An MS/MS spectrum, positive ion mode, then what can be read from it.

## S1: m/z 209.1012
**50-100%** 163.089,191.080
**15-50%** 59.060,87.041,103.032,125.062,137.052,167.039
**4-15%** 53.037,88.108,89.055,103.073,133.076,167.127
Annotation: By mass alone: 133.076 C8H9N2+, 59.060 C2H7N2+. No confident formula. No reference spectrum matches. tR 20 s.

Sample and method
Sample metadata: material: lipid standards; run type: standard
Title: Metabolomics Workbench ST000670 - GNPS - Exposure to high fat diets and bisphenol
